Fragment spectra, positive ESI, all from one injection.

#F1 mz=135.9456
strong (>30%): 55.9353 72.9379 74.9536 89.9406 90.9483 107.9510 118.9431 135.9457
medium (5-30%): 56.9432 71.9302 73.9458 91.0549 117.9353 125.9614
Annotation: Likely inorganic or metal-containing ion. It comes off at 191 s.

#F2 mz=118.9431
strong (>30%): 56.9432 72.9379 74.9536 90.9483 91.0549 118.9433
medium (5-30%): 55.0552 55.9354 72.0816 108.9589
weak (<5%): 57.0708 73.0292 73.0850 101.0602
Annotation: Reads as iron adduct ion (FeCH3O3+). It comes off at 191 s.

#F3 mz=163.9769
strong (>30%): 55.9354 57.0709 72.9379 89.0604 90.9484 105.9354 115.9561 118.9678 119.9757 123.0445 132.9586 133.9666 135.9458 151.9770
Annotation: Likely inorganic or metal-containing ion. It comes off at 192 s.

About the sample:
Organism: Mus musculus
MS platform: Q-Exactive
Study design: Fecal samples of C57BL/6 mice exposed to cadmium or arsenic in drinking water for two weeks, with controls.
Medium: drinking water
Strain: C57BL/6
Time: 2 weeks exposure
Method: nanoLC Q-Exactive positive DDA
Material: feces
Dataset: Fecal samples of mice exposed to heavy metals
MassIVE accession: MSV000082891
